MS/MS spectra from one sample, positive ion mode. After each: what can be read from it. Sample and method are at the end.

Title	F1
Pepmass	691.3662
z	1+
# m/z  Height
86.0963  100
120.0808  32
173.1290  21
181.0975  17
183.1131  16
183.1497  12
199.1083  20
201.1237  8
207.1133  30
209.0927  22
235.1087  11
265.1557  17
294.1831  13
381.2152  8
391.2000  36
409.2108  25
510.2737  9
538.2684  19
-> Small ions: 120.0808 C8H10N+, 86.0963 C5H12N+. Commonly read as 120.0808 (phenylalanine immonium), 86.0963 (leucine or isoleucine immonium), though other structures fit. No formula scored well. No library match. tR 297 s.

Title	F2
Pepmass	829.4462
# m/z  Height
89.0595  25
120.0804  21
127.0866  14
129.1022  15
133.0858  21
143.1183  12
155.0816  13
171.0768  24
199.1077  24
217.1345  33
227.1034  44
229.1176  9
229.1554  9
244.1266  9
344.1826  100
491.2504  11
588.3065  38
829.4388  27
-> C40H61N8O11+; most likely C40H60N8O11 as [M+H]+. No structure assigned. A better scan would help confirm this. tR 296 s.
Fragment ions: m/z 829.4388 C40H61N8O11+ (precursor); m/z 588.3065 C34H42N3O6+; m/z 229.1554 C11H21N2O3+; m/z 229.1176 C10H17N2O4+; m/z 217.1345 C13H17N2O+; m/z 199.1077 C9H15N2O3+; m/z 171.0768 C7H11N2O3+; m/z 155.0816 C7H11N2O2+; m/z 143.1183 C7H15N2O+; m/z 129.1022 C6H13N2O+; m/z 127.0866 C6H11N2O+; m/z 120.0804 C8H10N+

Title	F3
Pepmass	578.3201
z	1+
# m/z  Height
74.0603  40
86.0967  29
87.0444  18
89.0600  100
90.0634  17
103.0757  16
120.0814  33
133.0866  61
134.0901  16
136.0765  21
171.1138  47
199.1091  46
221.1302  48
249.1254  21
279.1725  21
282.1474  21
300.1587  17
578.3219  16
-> Small ions: 120.0814 C8H10N+, 103.0757 C5H11O2+, 89.0600 C4H9O2+, 87.0444 C4H7O2+, 86.0967 C5H12N+, 74.0603 C3H8NO+. Commonly read as 120.0814 (phenylalanine immonium), 89.0600 (polyethylene glycol unit), 86.0967 (leucine or isoleucine immonium), though other structures fit. No formula scored well. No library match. tR 285 s.

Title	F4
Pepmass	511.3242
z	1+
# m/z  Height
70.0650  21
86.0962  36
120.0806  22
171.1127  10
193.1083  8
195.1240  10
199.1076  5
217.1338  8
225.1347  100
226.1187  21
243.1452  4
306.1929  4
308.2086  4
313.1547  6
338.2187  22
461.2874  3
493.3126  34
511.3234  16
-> Tentative composition C24H43N6O6+. tR 298 s.
Fragment ions: m/z 511.3234 C24H43N6O6+ (precursor); m/z 493.3126 C24H41N6O5+ (loss of H2O); m/z 338.2187 C16H28N5O3+ (loss of C8H15NO3); m/z 243.1452 C10H19N4O3+; m/z 226.1187 C10H16N3O3+; m/z 225.1347 C10H17N4O2+; m/z 217.1338 C13H17N2O+; m/z 199.1076 C9H15N2O3+; m/z 195.1240 C9H15N4O+; m/z 193.1083 C9H13N4O+; m/z 171.1127 C8H15N2O2+; m/z 120.0806 C8H10N+; m/z 86.0962 C5H12N+; m/z 70.0650 C4H8N+

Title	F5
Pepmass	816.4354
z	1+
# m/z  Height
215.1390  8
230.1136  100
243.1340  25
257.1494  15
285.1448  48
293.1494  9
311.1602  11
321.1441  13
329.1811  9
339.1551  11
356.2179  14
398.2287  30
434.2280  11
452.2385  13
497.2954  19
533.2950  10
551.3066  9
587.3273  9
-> No formula scored well. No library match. tR 287 s.

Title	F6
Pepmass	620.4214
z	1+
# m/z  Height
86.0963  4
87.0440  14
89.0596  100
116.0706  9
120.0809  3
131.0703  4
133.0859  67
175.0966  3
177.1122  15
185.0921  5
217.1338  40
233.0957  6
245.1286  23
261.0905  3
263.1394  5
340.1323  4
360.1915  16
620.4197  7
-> C28H62NO13+; most likely C28H58O13 as [M+NH4]+. No structure assigned. tR 292 s.
Fragment ions: m/z 620.4197 C28H62NO13+ (precursor); m/z 233.0957 C17H13O+; m/z 177.1122 C8H17O4+; m/z 131.0703 C6H11O3+; m/z 89.0596 C4H9O2+; m/z 87.0440 C4H7O2+

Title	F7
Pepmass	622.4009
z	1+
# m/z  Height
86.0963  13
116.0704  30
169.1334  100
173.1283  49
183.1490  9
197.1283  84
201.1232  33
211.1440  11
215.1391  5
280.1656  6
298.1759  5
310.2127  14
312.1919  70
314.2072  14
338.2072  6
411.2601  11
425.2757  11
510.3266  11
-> The ion is C27H60NO14+. A better scan would help confirm this. Much of the strong signal is not assigned to this ion. tR 282 s.

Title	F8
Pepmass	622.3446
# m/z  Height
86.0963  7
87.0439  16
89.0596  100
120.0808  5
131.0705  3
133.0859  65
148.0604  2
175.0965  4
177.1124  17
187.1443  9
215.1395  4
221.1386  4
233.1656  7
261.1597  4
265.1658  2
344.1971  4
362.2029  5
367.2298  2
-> Small ions: 120.0808 C8H10N+, 89.0596 C4H9O2+, 87.0439 C4H7O2+, 86.0963 C5H12N+. Commonly read as 89.0596 (polyethylene glycol unit), though other structures fit. No formula scored well. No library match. tR 281 s.

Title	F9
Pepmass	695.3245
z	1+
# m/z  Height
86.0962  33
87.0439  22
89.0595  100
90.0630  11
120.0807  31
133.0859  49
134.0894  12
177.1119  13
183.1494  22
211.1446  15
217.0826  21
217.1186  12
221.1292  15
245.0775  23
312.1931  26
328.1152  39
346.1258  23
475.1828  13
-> Small ions: 120.0807 C8H10N+, 89.0595 C4H9O2+, 87.0439 C4H7O2+, 86.0962 C5H12N+. Commonly read as 120.0807 (phenylalanine immonium), 89.0595 (polyethylene glycol unit), 86.0962 (leucine or isoleucine immonium), though other structures fit. No formula scored well. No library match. tR 284 s.

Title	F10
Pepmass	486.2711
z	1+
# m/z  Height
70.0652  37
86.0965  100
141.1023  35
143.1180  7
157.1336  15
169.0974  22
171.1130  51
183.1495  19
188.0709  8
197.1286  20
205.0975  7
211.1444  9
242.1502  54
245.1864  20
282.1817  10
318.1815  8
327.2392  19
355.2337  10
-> C25H36N5O5+; most likely C25H35N5O5 as [M+H]+. No structure assigned. tR 285 s.
Fragment ions: m/z 355.2337 C17H31N4O4+ (loss of C8H5NO); m/z 327.2392 C16H31N4O3+ (loss of C9H5NO2); m/z 318.1815 C17H24N3O3+ (loss of C8H12N2O2); m/z 282.1817 C14H24N3O3+; m/z 245.1864 C12H25N2O3+; m/z 242.1502 C11H20N3O3+; m/z 211.1444 C11H19N2O2+; m/z 205.0975 C11H13N2O2+; m/z 197.1286 C10H17N2O2+; m/z 188.0709 C11H10NO2+; m/z 183.1495 C10H19N2O+; m/z 171.1130 C8H15N2O2+; m/z 169.0974 C8H13N2O2+; m/z 157.1336 C8H17N2O+; m/z 143.1180 C7H15N2O+; m/z 141.1023 C7H13N2O+; m/z 86.0965 C5H12N+; m/z 70.0652 C4H8N+

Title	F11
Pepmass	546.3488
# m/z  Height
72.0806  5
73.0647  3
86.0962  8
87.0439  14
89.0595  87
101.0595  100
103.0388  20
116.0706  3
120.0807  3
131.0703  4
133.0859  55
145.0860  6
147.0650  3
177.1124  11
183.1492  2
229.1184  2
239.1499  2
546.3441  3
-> C24H52NO12+; most likely C24H48O12 as [M+NH4]+. No structure assigned. A better scan would help confirm this. tR 286 s.
Fragment ions: m/z 546.3441 C24H52NO12+ (precursor); m/z 177.1124 C8H17O4+; m/z 145.0860 C7H13O3+; m/z 103.0388 C4H7O3+; m/z 101.0595 C5H9O2+; m/z 89.0595 C4H9O2+; m/z 87.0439 C4H7O2+

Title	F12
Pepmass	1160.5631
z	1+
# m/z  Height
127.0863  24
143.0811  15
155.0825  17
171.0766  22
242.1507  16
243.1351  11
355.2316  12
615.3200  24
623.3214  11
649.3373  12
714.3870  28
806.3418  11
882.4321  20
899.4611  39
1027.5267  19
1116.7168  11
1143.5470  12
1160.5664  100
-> Small ions: 171.0766 C7H11N2O3+, 143.0811 C6H11N2O2+. No formula scored well. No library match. tR 283 s.

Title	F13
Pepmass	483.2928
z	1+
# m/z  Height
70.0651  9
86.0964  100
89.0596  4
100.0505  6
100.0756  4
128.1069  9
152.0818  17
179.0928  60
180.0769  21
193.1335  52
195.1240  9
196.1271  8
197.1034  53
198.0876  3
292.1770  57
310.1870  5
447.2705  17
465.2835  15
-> Mass differences fit 2 H2O to 447.2705. Small ions: 152.0818 C7H10N3O+, 128.1069 C7H14NO+, 100.0505 C3H6N3O+, 86.0964 C5H12N+, 70.0651 C4H8N+. Commonly read as 86.0964 (leucine or isoleucine immonium), though other structures fit. Candidate ion formulas, none certain: C22H39N6O6+ 0.37. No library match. tR 296 s.

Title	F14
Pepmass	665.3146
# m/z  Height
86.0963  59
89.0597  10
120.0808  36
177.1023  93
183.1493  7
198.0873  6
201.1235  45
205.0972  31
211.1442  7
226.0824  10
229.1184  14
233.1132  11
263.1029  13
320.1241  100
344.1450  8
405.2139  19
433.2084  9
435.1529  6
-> Tentative composition C30H45N6O11+. tR 288 s.
Fragment ions: m/z 405.2139 C20H29N4O5+; m/z 344.1450 C14H22N3O7+; m/z 320.1241 C15H18N3O5+; m/z 233.1132 C9H17N2O5+; m/z 229.1184 C10H17N2O4+; m/z 226.0824 C9H12N3O4+; m/z 211.1442 C11H19N2O2+; m/z 205.0972 C11H13N2O2+; m/z 201.1235 C9H17N2O3+; m/z 198.0873 C8H12N3O3+; m/z 183.1493 C10H19N2O+; m/z 177.1023 C10H13N2O+; m/z 120.0808 C8H10N+; m/z 89.0597 C4H9O2+; m/z 86.0963 C5H12N+
Candidates for C30H44N6O11 [M+H]+, with the chance of each: 0.11 CCC(C)C(N)C(=O)NC(CC(=O)O)C(=O)NCC(=O)NC(Cc1ccccc1)C(=O)NC(C(=O)NC(CC(=O)O)C(=O)O)C(C)C (in silico); 0.03 CC(C)C(N)C(=O)NC(C(=O)NCC(=O)NC(Cc1ccccc1)C(=O)NC(CC(=O)O)C(=O)NC(CCC(=O)O)C(=O)O)C(C)C (in silico); 0.86 none of these

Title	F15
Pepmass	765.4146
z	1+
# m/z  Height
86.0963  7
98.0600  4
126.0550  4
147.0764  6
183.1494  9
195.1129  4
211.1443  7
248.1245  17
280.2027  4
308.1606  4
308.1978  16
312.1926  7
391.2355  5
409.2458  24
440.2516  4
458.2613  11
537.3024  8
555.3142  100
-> Small ions: 147.0764 C5H11N2O3+, 86.0963 C5H12N+. No formula scored well. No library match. tR 296 s.

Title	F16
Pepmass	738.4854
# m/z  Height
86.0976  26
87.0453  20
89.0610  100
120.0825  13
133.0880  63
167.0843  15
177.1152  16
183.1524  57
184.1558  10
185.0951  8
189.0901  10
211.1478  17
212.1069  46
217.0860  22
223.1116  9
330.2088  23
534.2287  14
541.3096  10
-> Tentative composition C33H72NO16+. A better scan would help confirm this. tR 296 s.

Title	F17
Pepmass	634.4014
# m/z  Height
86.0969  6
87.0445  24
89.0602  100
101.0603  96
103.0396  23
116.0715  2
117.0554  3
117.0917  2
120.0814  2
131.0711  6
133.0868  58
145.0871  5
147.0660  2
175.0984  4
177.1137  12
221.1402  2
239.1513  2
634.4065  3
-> C28H60NO14+; most likely C28H56O14 as [M+NH4]+. No structure assigned. tR 304 s.
Fragment ions: m/z 634.4065 C28H60NO14+ (precursor); m/z 131.0711 C6H11O3+; m/z 103.0396 C4H7O3+; m/z 101.0603 C5H9O2+; m/z 89.0602 C4H9O2+; m/z 87.0445 C4H7O2+
Candidates, with the chance of each: 0.09 CC(C)(C)OC(=O)COCCOCCOCCOCCOCCOCCOCCOCCOCCOCCOCCO as [M+NH4]+; 0.05 NCCOCCOCCOCCOCCOCCOCCOCCOCCOCCOCCOCCOCCOCCO as [M+H]+; 0.05 C=COCCOCCOCCOCCOCCOCCOCCOCCOCCOCCOCCOCCOCCO as [M+NH4]+ (in silico); 0.81 none of these

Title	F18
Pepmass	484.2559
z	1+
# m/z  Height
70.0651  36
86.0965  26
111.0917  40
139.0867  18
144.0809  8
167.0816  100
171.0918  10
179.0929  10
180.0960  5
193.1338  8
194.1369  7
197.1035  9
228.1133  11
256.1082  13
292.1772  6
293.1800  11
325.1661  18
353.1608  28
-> Tentative composition C25H34N5O5+. tR 295 s.
Fragment ions: m/z 353.1608 C19H21N4O3+ (loss of C6H13NO2); m/z 325.1661 C18H21N4O2+ (loss of C7H13NO3); m/z 292.1772 C14H22N5O2+ (loss of C11H12O3); m/z 256.1082 C14H14N3O2+; m/z 228.1133 C13H14N3O+; m/z 197.1035 C8H13N4O2+; m/z 193.1338 C11H17N2O+; m/z 179.0929 C8H11N4O+; m/z 171.0918 C11H11N2+; m/z 167.0816 C8H11N2O2+; m/z 144.0809 C10H10N+; m/z 139.0867 C7H11N2O+; m/z 111.0917 C6H11N2+; m/z 86.0965 C5H12N+; m/z 70.0651 C4H8N+

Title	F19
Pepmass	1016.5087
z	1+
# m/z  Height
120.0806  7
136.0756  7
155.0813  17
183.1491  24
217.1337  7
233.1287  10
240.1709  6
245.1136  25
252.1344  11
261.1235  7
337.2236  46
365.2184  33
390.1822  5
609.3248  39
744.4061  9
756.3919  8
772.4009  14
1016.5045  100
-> Small ions: 155.0813 C7H11N2O2+, 136.0756 C8H10NO+, 120.0806 C8H10N+. No formula scored well. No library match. tR 302 s.

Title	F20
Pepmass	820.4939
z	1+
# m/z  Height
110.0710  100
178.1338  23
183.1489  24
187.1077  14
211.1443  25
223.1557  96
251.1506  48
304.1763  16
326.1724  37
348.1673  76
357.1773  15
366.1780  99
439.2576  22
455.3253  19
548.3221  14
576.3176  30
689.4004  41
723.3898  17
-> Small ions: 110.0710 C5H8N3+. Commonly read as 110.0710 (histidine immonium), though other structures fit. No formula scored well. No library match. tR 301 s.

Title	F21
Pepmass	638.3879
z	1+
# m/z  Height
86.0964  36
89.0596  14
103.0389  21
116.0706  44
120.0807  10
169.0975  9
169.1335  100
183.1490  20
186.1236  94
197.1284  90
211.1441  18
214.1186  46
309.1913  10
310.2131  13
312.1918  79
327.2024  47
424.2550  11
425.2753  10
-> Tentative composition C30H52N7O8+. tR 283 s.
Fragment ions: m/z 425.2753 C21H37N4O5+; m/z 424.2550 C20H34N5O5+; m/z 310.2131 C16H28N3O3+; m/z 214.1186 C9H16N3O3+; m/z 211.1441 C11H19N2O2+; m/z 197.1284 C10H17N2O2+; m/z 186.1236 C8H16N3O2+; m/z 183.1490 C10H19N2O+; m/z 169.1335 C9H17N2O+; m/z 169.0975 C8H13N2O2+; m/z 120.0807 C8H10N+; m/z 116.0706 C5H10NO2+; m/z 103.0389 C4H7O3+; m/z 86.0964 C5H12N+

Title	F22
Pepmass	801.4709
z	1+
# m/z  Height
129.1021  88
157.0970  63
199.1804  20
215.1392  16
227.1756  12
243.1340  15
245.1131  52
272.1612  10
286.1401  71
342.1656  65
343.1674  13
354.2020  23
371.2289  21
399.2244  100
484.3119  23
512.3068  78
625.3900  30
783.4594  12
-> Mass differences fit H2O to 783.4594. Small ions: 157.0970 C7H13N2O2+, 129.1021 C6H13N2O+. No formula scored well. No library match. tR 303 s.

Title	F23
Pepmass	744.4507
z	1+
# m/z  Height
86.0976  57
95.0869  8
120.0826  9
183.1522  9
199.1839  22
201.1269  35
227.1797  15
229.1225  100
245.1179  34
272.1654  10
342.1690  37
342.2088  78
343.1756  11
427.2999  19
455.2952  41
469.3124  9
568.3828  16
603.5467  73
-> Tentative composition C34H62N7O11+. tR 295 s.
Fragment ions: m/z 455.2952 C20H43N2O9+; m/z 342.2088 C10H28N7O6+; m/z 342.1690 C20H24NO4+; m/z 272.1654 C17H22NO2+; m/z 245.1179 C15H17O3+; m/z 229.1225 C15H17O2+; m/z 227.1797 C17H23+; m/z 201.1269 C14H17O+
Candidates for C34H61N7O11 [M+H]+, with the chance of each: 0.38 CCC(C)C(N)C(=O)NC(CC(C)C)C(=O)NC(CC(=O)O)C(=O)NC(CC(C)C)C(=O)NCC(=O)NC(CC(C)C)C(=O)NC(C(=O)O)C(C)O; 0.62 none of these

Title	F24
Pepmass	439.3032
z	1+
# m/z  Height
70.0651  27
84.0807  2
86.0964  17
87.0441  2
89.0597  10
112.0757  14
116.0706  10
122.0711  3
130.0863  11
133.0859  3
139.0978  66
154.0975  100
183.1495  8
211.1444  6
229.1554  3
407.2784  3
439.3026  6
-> Tentative composition C21H39N6O4+. This ion alone may not settle the call. tR 299 s.
Fragment ions: m/z 439.3026 C21H39N6O4+ (precursor); m/z 211.1444 C11H19N2O2+; m/z 183.1495 C10H19N2O+; m/z 154.0975 C7H12N3O+; m/z 139.0978 C6H11N4+; m/z 130.0863 C6H12NO2+; m/z 116.0706 C5H10NO2+; m/z 112.0757 C6H10NO+; m/z 86.0964 C5H12N+; m/z 70.0651 C4H8N+

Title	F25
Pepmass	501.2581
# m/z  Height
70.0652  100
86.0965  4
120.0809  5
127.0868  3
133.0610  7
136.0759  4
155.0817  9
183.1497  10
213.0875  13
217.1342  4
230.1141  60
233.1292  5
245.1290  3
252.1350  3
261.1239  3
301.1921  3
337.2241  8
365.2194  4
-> Small ions: 155.0817 C7H11N2O2+, 120.0809 C8H10N+, 70.0652 C4H8N+. Commonly read as 70.0652 (proline immonium), though other structures fit. No formula scored well. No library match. tR 291 s.

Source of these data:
Sample origin: Burkholderia
MS platform: Orbitrap ID-X
Study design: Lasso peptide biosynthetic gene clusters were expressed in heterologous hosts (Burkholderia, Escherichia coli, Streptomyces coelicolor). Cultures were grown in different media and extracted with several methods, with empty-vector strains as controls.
Sample: extract: XAD resin; method: Orbitrap ID-X LC-MS/MS; medium: M20
Title: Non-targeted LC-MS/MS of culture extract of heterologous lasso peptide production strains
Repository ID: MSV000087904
